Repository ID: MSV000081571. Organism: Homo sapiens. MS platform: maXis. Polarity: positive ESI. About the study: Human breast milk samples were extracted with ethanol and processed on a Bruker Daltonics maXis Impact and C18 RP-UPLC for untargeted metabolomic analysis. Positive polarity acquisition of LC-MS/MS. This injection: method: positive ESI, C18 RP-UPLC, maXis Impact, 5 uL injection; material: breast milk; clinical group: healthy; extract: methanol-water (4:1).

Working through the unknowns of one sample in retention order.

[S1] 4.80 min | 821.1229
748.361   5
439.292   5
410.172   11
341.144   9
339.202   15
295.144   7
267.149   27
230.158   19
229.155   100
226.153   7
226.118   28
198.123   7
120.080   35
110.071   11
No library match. Formula: undetermined. Small ions: 120.080 C8H10N+, 110.071 C5H8N3+.

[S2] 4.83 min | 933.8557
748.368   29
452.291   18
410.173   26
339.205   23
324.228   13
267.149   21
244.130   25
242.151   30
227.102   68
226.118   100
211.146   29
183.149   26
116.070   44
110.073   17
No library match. Formula: undetermined. Small ions: 116.070 C5H10NO2+.

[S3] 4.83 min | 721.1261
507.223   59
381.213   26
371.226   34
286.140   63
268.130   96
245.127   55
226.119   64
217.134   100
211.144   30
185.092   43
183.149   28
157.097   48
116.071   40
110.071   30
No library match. Formula: undetermined. Small ions: 116.071 C5H10NO2+, 110.071 C5H8N3+.
